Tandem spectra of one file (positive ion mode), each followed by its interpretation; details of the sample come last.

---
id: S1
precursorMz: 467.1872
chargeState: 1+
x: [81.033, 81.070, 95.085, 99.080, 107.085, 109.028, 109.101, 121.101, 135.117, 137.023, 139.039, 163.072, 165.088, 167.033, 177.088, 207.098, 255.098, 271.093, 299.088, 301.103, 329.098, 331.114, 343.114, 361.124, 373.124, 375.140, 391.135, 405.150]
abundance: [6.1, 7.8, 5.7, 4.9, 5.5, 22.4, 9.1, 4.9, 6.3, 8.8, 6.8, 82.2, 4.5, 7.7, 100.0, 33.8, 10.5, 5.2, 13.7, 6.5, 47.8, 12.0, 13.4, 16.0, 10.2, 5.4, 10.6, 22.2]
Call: Small ions: 139.039 C7H7O3+, 135.117 C10H15+, 109.101 C8H13+, 109.028 C6H5O2+, 107.085 C8H11+, 95.085 C7H11+, 81.070 C6H9+, 81.033 C5H5O+. Formula: undetermined. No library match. Elutes at 4.5 min.

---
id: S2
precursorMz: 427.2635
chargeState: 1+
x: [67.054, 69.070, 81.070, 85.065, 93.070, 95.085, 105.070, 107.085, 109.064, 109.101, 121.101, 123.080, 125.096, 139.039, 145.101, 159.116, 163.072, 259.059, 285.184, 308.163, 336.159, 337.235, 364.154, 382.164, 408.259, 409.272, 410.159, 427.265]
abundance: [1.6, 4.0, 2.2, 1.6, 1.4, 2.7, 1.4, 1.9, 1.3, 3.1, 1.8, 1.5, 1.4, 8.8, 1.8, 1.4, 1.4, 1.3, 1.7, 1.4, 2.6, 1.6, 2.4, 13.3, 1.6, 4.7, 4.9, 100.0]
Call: Small ions: 159.116 C12H15+, 145.101 C11H13+, 139.039 C7H7O3+, 125.096 C8H13O+, 123.080 C8H11O+, 109.101 C8H13+, 109.064 C7H9O+, 107.085 C8H11+, 105.070 C8H9+, 95.085 C7H11+, 93.070 C7H9+, 85.065 C5H9O+, 81.070 C6H9+, 69.070 C5H9+, 67.054 C5H7+. Formula: undetermined. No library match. Elutes at 4.6 min.

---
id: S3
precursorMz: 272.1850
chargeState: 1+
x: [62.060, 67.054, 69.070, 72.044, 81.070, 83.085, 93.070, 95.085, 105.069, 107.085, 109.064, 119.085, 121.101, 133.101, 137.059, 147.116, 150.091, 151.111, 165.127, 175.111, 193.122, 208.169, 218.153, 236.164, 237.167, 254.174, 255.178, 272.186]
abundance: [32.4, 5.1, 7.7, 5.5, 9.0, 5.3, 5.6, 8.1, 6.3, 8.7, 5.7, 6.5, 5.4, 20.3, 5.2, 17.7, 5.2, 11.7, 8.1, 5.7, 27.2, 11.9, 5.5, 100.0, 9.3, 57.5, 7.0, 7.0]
annotation: ["C2H8NO+", "C5H7+", "C5H9+", "C3H6NO+", "C6H9+", "C6H11+", "C7H9+", "C7H11+", "C8H9+", "C8H11+", "C7H9O+", "C9H11+", null, "C10H13+", "C8H9O2+", "C11H15+", null, "C10H15O+", "C11H17O+", "C12H15O+", "C12H17O2+", "C13H22NO+", "C14H20NO+", "C14H22NO2+", null, "C14H24NO3+", null, "C14H26NO4+ (precursor)"]
Call: Tentatively the lipid NAE 12:2;O2 (C14H25NO4, [M+H]+). Confidence 0.52. Elutes at 4.6 min.

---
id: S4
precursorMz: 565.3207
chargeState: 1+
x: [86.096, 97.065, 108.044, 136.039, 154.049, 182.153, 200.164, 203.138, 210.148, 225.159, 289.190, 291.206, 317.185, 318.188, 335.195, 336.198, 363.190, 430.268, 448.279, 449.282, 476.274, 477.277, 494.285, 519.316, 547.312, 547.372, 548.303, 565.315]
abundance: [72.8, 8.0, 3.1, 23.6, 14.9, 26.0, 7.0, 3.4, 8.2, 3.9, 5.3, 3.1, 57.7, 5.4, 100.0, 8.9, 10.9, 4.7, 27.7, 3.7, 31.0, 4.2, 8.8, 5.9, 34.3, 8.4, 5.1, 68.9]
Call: Losses from the precursor: H2O to 547.312. Ranked ion formulas (unconfirmed): C28H45N4O8+ (score 0.64, explains 91%). If right, neutral C28H44N4O8, [M+H]+. If C28H45N4O8+: assigned ions: 547.312 C28H43N4O7+, 519.316 C27H43N4O6+, 494.285 C25H40N3O7+, 476.274 C25H38N3O6+, 448.279 C24H38N3O5+, 430.268 C24H36N3O4+, 363.190 C19H27N2O5+, 335.195 C18H27N2O4+, 317.185 C18H25N2O3+, 289.190 C17H25N2O2+, 210.148 C12H20NO2+, 200.164 C11H22NO2+, 182.153 C11H20NO+, 154.049 C7H8NO3+, 136.039 C7H6NO2+, 97.065 C6H9O+, 86.096 C5H12N+. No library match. Elutes at 4.6 min.

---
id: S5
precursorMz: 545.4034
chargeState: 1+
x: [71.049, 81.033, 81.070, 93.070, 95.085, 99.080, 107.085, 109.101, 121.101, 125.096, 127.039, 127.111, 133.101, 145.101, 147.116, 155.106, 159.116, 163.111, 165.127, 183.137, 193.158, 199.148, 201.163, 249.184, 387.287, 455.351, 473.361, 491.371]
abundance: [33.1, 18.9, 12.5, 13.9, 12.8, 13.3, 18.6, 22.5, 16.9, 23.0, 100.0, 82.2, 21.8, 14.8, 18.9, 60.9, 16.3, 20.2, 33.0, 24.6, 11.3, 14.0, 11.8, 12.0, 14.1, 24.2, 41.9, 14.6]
annotation: ["C4H7O+", "C5H5O+", "C6H9+", "C7H9+", "C7H11+", "C6H11O+", "C8H11+", "C8H13+", null, "C8H13O+", "C6H7O3+", "C8H15O+", "C10H13+", "C11H13+", "C11H15+", "C9H15O2+", "C12H15+", "C11H15O+", "C11H17O+", "C11H19O2+", "C13H21O+", "C15H19+", "C15H21+", "C16H25O2+", null, "C30H47O3+", "C30H49O4+", "C30H51O5+"]
Call: Tentative composition C30H57O8+. This ion alone may not settle the call. Confidence 0.64. Elutes at 4.5 min.

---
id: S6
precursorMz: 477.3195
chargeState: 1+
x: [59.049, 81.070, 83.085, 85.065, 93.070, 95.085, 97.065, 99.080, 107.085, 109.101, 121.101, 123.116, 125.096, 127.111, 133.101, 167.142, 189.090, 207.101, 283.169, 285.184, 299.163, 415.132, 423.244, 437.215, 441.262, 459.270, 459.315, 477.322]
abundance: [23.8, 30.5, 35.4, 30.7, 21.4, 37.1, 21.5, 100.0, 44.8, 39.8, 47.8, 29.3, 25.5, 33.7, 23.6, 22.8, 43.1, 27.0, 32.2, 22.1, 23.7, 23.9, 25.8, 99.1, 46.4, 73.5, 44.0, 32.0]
annotation: ["C3H7O+", "C6H9+", "C6H11+", "C5H9O+", "C7H9+", "C7H11+", "C6H9O+", "C6H11O+", "C8H11+", "C8H13+", null, "C9H15+", "C8H13O+", "C8H15O+", "C10H13+", "C11H19O+", "C12H13O2+", "C12H15O3+", null, "C19H25O2+", null, null, null, null, null, null, null, "C28H45O6+ (precursor)"]
Call: Tentative composition C28H45O6+. Confidence 0.78. Elutes at 4.6 min.

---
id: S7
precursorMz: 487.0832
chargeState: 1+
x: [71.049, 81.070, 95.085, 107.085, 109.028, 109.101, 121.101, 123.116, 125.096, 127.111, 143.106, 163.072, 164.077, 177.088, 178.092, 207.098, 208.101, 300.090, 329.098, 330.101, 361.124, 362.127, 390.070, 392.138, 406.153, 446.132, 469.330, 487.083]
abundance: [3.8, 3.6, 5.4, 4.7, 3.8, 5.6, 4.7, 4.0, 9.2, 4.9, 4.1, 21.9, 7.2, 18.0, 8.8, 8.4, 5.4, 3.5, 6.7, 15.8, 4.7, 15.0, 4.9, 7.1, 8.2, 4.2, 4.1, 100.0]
annotation: ["C4H7O+", "C6H9+", "C7H11+", "C8H11+", "C6H5O2+", "C8H13+", null, "C9H15+", "C8H13O+", null, null, "C8H12NaO2+", null, "C9H14NaO2+", null, null, null, null, null, null, null, null, null, null, null, null, null, "C21H20NaO12+ (precursor)"]
Call: Tentative composition C21H20NaO12+. This scan alone may not settle the call. Confidence 0.80. Elutes at 4.5 min.

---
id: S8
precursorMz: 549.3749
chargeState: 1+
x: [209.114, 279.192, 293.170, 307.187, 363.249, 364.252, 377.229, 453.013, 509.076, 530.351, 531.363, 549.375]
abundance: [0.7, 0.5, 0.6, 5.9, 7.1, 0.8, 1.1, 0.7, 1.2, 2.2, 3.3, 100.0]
annotation: ["C10H18NaO3+", "C15H28NaO3+", null, "C16H28NaO4+", "C20H36NaO4+", null, "C20H34NaO5+", null, null, null, "C30H52NaO6+", "C30H54NaO7+ (precursor)"]
Call: Ion C30H54NaO7+, likely [M+Na]+ of C30H54O7; structure open. Confidence 0.72. Elutes at 4.5 min.

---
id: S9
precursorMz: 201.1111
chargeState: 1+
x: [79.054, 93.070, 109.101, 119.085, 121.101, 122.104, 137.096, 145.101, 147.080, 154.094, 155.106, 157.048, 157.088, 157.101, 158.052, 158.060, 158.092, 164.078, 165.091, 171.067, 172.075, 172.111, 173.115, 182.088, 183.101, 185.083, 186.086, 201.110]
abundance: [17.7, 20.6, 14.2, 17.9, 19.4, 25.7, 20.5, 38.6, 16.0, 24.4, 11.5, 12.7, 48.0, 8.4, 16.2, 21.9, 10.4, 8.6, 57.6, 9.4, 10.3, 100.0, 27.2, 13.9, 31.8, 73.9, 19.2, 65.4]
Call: The ion is C10H17O4+. This scan alone may not settle the call. Elutes at 4.5 min.

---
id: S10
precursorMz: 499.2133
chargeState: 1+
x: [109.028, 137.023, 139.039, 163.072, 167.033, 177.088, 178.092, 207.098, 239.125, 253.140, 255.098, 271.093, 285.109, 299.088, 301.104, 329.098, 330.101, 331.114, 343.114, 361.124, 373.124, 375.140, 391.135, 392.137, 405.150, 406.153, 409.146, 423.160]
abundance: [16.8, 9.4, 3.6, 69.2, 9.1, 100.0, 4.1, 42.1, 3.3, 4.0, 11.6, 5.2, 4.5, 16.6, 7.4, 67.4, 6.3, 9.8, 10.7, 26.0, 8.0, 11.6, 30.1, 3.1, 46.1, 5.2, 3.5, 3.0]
annotation: ["C6H5O2+", "C7H5O3+", null, "C8H12NaO2+", "C8H7O4+", "C9H14NaO2+", null, "C10H16NaO3+", null, null, null, null, null, null, null, null, null, null, null, null, null, null, null, null, null, null, null, null]
Call: Tentative composition C22H36NaO11+. This ion alone may not settle the call. Confidence 0.69. Elutes at 4.5 min.

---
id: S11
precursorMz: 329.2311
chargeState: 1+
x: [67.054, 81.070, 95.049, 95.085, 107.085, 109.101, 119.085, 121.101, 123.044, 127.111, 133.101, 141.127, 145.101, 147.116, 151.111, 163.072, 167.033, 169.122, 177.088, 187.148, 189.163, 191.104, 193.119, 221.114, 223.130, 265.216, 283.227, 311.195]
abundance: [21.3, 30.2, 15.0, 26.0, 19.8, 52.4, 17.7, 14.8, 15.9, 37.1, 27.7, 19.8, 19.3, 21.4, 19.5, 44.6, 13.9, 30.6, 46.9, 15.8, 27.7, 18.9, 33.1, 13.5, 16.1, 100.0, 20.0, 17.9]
annotation: ["C5H7+", "C6H9+", "C6H7O+", "C7H11+", "C8H11+", "C8H13+", "C9H11+", null, "C7H7O2+", "C8H15O+", "C10H13+", "C9H17O+", "C11H13+", "C11H15+", "C10H15O+", null, null, "C10H17O2+", null, null, null, null, null, null, null, "C17H29O2+", null, null]
Call: Ion C18H33O5+, likely [M+H]+ of C18H32O5; structure open. Confidence 0.78. Elutes at 4.5 min.

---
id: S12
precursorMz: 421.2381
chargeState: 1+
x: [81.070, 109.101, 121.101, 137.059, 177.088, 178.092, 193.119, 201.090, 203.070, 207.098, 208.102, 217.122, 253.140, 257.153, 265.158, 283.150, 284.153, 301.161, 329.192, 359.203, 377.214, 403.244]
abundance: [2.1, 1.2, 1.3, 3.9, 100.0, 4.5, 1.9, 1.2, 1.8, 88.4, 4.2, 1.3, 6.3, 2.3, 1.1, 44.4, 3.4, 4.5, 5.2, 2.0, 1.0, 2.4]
annotation: [null, null, null, null, "C7H9N6+", null, null, null, null, "C8H11N6O+", null, null, null, null, null, null, null, "C11H21N6O4+", "C13H25N6O4+", null, null, null]
Call: Likely COCOCN(COC)c1nc(N(COC)COC)nc(N(COC)COC)n1 (C16H32N6O7, [M+H]+). Likely class: Organonitrogen compounds. Confidence 0.76. Elutes at 4.5 min.
Candidates for C16H32N6O7 [M+H]+, with the chance of each: COCOCN(COC)c1nc(N(COC)COC)nc(N(COC)COC)n1 0.76 | none of these 0.24

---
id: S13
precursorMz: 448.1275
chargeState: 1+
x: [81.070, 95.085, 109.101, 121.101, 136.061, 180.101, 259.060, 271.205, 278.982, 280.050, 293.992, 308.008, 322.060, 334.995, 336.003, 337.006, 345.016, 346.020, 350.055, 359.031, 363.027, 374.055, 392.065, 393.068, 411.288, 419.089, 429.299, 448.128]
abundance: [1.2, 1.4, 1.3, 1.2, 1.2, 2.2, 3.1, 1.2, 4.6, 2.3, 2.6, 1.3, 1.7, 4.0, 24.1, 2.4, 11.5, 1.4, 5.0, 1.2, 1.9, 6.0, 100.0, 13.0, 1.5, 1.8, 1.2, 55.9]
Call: Likely metal adduct ion. Confidence 0.50. Elutes at 4.5 min.

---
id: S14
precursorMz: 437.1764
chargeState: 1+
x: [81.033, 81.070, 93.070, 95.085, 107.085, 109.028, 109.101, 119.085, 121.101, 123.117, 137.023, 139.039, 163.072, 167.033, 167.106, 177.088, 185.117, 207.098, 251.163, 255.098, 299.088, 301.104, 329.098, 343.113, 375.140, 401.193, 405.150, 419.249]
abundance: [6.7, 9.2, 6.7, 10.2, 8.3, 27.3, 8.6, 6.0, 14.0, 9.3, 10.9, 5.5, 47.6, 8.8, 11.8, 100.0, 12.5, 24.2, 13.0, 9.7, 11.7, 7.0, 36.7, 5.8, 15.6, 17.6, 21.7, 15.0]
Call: Losses from the precursor: CH4O to 405.150. Small ions: 139.039 C7H7O3+, 123.117 C9H15+, 119.085 C9H11+, 109.101 C8H13+, 109.028 C6H5O2+, 107.085 C8H11+, 95.085 C7H11+, 93.070 C7H9+, 81.070 C6H9+, 81.033 C5H5O+. Ranked ion formulas (unconfirmed): C20H30NaO9+ (score 0.16, explains 80%). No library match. Elutes at 4.5 min.

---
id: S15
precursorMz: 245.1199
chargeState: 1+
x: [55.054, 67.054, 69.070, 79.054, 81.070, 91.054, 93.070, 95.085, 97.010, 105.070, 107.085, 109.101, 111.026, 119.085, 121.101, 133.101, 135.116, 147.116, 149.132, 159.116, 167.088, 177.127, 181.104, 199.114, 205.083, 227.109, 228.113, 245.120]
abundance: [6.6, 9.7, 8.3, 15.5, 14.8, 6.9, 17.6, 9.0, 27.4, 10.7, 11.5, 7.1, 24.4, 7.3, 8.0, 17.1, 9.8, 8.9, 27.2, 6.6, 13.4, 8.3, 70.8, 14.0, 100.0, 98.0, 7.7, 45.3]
annotation: ["C4H7+", "C5H7+", "C5H9+", "C6H7+", "C6H9+", "C7H7+", "C7H9+", "C7H11+", "C5H5S+", "C8H9+", "C8H11+", "C8H13+", "C6H7S+", "C9H11+", null, "C10H13+", "C10H15+", "C11H15+", "C11H17+", "C12H15+", "C10H15S+", "C12H17O+", "C11H17S+", "C11H19OS+", null, "C12H19O2S+", null, "C12H21O3S+ (precursor)"]
Call: The ion is C12H21O3S+. Confidence 0.99. Elutes at 4.5 min.

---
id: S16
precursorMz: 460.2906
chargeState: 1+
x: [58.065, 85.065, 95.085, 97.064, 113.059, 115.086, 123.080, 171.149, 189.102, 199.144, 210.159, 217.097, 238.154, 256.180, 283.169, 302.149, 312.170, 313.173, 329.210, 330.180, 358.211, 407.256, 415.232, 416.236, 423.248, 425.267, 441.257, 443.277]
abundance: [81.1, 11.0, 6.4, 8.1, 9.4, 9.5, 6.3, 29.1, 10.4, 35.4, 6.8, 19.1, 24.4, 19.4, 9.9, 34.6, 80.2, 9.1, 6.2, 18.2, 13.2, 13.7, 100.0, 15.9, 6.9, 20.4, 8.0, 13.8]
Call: Losses from the precursor: C2H7N to 415.232. Small ions: 171.149 C9H19N2O+, 123.080 C8H11O+, 115.086 C5H11N2O+, 113.059 C6H9O2+, 97.064 C6H9O+, 95.085 C7H11+, 85.065 C5H9O+, 58.065 C3H8N+. Ranked ion formulas (unconfirmed): C24H38N5O4+ (score 0.23, explains 84%). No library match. Elutes at 4.6 min.

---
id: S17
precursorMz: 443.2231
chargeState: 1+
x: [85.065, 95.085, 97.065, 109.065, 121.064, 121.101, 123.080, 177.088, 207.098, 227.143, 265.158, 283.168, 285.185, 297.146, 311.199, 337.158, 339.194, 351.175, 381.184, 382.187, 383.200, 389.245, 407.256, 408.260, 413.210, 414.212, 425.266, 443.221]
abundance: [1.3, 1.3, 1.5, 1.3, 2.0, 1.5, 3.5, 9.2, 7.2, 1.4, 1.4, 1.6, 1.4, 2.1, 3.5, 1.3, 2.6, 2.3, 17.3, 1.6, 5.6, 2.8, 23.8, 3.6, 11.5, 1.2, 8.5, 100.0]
annotation: ["C5H9O+", "C7H11+", "C6H9O+", "C7H9O+", "C8H9O+", null, "C8H11O+", null, null, null, null, null, null, null, null, "C12H22N6NaO4+", null, "C13H24N6NaO4+", "C14H26N6NaO5+", null, "C14H28N6NaO5+", null, null, null, "C15H30N6NaO6+", null, null, "C16H32N6NaO7+ (precursor)"]
Call: The ion is C16H32N6NaO7+. Confidence 0.93. Elutes at 4.5 min.

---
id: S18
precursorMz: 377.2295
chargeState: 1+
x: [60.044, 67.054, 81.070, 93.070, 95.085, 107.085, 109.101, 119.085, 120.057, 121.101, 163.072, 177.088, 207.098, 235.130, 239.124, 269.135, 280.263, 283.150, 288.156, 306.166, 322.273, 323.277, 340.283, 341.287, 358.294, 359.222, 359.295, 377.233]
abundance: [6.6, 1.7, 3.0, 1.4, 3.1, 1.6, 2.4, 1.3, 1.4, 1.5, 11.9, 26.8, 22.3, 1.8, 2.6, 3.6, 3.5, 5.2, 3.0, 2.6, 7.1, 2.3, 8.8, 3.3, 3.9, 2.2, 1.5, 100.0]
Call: Tentative composition C22H33O5+. This scan alone may not settle the call. Elutes at 4.5 min.

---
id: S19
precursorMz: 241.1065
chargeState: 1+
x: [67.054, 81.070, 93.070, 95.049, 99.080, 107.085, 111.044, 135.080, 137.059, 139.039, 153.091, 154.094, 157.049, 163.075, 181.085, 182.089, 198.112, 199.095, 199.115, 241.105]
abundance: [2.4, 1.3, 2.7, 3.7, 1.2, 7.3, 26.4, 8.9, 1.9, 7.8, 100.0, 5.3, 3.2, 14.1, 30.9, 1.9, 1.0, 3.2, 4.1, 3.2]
annotation: [null, null, null, null, null, "C8H11+", "C6H7O2+", "C9H11O+", null, "C7H7O3+", "C9H13O2+", null, null, "C10H11O2+", "C10H13O3+", null, null, null, null, "C12H17O5+ (precursor)"]
Call: Ion C12H17O5+, likely [M+H]+ of C12H16O5; structure open. Confidence 0.89. Elutes at 4.5 min.

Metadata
Organism: Alternaria
Instrument: Q Exactive
Preparation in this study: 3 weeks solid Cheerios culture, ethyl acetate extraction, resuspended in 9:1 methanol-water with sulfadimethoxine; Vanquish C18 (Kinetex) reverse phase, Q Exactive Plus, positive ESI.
Material: fungal culture extract
Method: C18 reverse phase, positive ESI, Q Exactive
Time: 3 weeks
Extract: ethyl acetate
Dataset: Chemical and Genetic Fungal Diversity
